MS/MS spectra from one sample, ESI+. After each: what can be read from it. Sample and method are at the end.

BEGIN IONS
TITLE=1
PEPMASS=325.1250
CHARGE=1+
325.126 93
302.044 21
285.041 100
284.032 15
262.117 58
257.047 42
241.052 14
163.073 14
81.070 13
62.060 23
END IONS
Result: Losses from the precursor: C6H10O5 to 163.073. Small ions: 81.070 C6H9+, 62.060 C2H8NO+. No formula scored well. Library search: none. Eluted at 1.4 min.

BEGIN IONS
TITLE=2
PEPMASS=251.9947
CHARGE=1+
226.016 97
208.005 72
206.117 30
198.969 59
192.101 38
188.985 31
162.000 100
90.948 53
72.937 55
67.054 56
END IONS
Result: Likely iron adduct ion: FeC9H10NO4+. Eluted at 0.6 min.

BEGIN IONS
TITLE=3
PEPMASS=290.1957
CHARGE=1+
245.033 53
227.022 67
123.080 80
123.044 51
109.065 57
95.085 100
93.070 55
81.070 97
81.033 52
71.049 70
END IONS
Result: Small ions: 95.085 C7H11+, 81.070 C6H9+, 81.033 C5H5O+, 71.049 C4H7O+. Formula candidates: C14H28NO5+ (67% of fragment height). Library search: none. Eluted at 1.2 min.

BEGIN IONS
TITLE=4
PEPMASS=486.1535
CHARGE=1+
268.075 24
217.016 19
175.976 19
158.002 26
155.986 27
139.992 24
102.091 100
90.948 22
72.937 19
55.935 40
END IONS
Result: Small ions: 102.091 C5H12NO+. No formula scored well. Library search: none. Eluted at 1.3 min.

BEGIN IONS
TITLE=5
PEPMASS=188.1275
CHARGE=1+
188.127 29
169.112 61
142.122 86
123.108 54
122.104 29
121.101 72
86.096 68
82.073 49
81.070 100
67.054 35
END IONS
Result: Ion formula C9H18NO3+; adduct and structure open. Eluted at 0.5 min.

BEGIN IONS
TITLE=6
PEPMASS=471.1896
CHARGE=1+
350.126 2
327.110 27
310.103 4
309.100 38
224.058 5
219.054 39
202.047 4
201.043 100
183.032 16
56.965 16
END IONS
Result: Formula candidates: C20H31N4O7S+ (86% of fragment height). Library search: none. Eluted at 1.2 min.

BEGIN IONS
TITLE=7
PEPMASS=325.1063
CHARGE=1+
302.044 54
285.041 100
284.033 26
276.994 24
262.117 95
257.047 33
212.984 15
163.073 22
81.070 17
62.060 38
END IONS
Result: Small ions: 81.070 C6H9+, 62.060 C2H8NO+. No formula scored well. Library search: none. Eluted at 1.6 min.

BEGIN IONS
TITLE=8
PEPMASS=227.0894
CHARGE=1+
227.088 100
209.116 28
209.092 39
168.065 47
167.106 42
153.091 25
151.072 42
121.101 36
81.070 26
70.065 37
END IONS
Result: Small ions: 168.065 C8H10NO3+, 81.070 C6H9+, 70.065 C4H8N+. Possible markers: 70.065 (proline immonium). No formula scored well. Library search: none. Eluted at 0.5 min.

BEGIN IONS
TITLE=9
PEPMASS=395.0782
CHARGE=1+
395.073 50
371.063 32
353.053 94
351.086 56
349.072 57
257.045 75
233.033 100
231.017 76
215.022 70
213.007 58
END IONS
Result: Losses from the precursor: CH2O2 to 349.072. No formula scored well. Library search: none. Eluted at 0.7 min.

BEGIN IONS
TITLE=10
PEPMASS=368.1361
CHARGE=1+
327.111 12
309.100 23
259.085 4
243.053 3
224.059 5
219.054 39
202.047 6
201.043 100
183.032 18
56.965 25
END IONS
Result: No formula scored well. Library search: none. Eluted at 1.3 min.

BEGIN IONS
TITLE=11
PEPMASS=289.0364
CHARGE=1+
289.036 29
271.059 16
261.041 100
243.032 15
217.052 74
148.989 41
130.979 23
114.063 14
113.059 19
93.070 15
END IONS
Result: Likely iron adduct ion: FeC10H17O6+. Eluted at 1.4 min.

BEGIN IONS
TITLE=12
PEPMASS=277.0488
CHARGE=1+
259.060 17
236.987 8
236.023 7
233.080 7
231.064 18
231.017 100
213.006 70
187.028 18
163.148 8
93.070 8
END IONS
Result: Likely metal adduct ion. Eluted at 0.6 min.

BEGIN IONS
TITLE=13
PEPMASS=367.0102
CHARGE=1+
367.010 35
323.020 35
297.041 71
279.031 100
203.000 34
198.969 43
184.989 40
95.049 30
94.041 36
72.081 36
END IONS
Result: Likely iron adduct ion: FeC14H15O8+. Eluted at 0.6 min.

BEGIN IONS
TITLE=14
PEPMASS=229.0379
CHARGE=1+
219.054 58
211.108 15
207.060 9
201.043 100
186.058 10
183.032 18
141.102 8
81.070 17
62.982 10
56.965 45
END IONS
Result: Losses from the precursor: CO to 201.043, CH2O2 to 183.032. Small ions: 81.070 C6H9+. No formula scored well. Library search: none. Eluted at 1.3 min.

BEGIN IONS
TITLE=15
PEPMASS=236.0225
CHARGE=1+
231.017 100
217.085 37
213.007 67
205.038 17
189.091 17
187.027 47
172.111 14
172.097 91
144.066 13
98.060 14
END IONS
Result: Small ions: 144.066 C6H10NO3+, 98.060 C5H8NO+. No formula scored well. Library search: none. Eluted at 0.7 min.

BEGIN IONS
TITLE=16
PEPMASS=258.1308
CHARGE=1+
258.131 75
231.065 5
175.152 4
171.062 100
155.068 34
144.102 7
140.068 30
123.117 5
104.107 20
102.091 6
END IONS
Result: Small ions: 144.102 C7H14NO2+, 104.107 C5H14NO+, 102.091 C5H12NO+. Possible markers: 104.107 (choline). No formula scored well. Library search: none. Eluted at 0.3 min.

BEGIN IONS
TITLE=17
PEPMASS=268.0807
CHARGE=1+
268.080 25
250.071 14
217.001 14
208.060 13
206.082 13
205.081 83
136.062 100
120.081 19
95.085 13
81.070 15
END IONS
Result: Best ion formula, uncertain: C12H14NO6+. Eluted at 0.5 min.

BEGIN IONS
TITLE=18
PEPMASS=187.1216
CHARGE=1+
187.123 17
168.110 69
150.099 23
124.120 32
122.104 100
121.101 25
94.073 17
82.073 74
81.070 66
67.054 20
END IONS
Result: Small ions: 81.070 C6H9+, 67.054 C5H7+. No formula scored well. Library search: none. Eluted at 0.8 min.

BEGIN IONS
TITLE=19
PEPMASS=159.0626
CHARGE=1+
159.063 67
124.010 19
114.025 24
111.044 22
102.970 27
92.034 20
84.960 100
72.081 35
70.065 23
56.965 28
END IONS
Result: No formula scored well. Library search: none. Eluted at 0.3 min.

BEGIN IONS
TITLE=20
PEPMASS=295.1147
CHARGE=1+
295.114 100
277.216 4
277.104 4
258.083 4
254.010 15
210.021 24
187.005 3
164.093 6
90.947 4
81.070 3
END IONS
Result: Losses from the precursor: H2O to 277.104. Small ions: 164.093 C7H10N5+, 81.070 C6H9+. No formula scored well. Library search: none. Eluted at 0.8 min.

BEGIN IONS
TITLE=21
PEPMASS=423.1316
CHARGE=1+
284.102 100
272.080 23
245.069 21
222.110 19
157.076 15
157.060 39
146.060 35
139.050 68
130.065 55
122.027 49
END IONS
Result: Best ion formula, uncertain: C18H23N4O6S+. This ion alone may not settle the call. Eluted at 1.4 min.
Peak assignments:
284.102 C15H14N3O3+ (C3H9NO3S lost)
245.069 C13H11NO4+•
222.110 C10H14N4O2+•
157.076 C10H9N2+
157.060 C6H9N2O3+
146.060 C9H8NO+
139.050 C6H7N2O2+
130.065 C9H8N+
122.027 C3H8NO2S+

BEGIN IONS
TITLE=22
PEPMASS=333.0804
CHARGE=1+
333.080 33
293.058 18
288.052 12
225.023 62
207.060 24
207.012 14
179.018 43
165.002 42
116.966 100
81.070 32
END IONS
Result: Small ions: 81.070 C6H9+. No formula scored well. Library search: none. Eluted at 1.2 min.

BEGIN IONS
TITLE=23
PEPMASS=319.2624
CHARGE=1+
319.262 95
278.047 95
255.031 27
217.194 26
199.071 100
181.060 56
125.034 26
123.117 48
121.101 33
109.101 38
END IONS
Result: Best ion formula, uncertain: C21H35O2+. Some main peaks are unassigned, so the spectrum may be mixed. Eluted at 1.5 min.

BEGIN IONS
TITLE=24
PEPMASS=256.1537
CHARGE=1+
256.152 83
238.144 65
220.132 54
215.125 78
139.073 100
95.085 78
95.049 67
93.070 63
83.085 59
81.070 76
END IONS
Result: Best ion formula, uncertain: C13H22NO4+. Eluted at 0.5 min.
Peak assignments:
256.152 C13H22NO4+ precursor
238.144 C13H20NO3+ (H2O lost)
220.132 C13H18NO2+ (2 H2O lost)
95.085 C7H11+ (C6H11NO4 lost)
95.049 C6H7O+ (C7H15NO3 lost)
93.070 C7H9+ (C6H13NO4 lost)
83.085 C6H11+ (C7H11NO4 lost)
81.070 C6H9+ (C7H13NO4 lost)

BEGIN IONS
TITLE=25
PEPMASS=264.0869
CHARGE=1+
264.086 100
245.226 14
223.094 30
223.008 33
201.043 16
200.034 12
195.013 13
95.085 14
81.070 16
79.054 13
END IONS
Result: Best ion formula, uncertain: C13H14NO5+. A better scan would help confirm this. Eluted at 1.3 min.

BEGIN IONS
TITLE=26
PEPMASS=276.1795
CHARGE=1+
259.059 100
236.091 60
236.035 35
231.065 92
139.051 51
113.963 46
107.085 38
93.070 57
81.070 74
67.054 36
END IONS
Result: Small ions: 107.085 C8H11+, 93.070 C7H9+, 81.070 C6H9+, 67.054 C5H7+. No formula scored well. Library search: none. Eluted at 0.9 min.

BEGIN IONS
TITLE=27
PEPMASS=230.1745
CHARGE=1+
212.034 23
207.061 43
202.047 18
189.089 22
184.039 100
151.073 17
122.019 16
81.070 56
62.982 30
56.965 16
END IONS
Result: Best ion formula, uncertain: C12H24NO3+. Some main peaks are unassigned, so the spectrum may be mixed. Eluted at 1.4 min.

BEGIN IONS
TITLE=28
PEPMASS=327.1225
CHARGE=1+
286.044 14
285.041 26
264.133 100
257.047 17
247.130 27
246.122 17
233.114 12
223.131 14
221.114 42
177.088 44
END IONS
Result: No formula scored well. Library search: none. Eluted at 0.7 min.

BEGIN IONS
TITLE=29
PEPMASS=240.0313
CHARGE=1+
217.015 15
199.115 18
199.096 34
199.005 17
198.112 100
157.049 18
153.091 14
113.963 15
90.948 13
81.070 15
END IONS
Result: Small ions: 81.070 C6H9+. No formula scored well. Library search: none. Eluted at 1.3 min.

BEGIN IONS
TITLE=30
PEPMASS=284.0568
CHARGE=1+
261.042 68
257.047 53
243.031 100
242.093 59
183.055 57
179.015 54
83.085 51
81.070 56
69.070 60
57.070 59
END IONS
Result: Losses from the precursor: HCN to 257.047. Small ions: 83.085 C6H11+, 81.070 C6H9+, 69.070 C5H9+, 57.070 C4H9+. No formula scored well. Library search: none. Eluted at 1.4 min.

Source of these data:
Source: Alternaria
Mass spectrometer: Q Exactive
Material: fungal culture extract
Extract: ethyl acetate
Method: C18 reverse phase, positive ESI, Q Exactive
Time: 3 weeks
Study: Chemical and Genetic Fungal Diversity
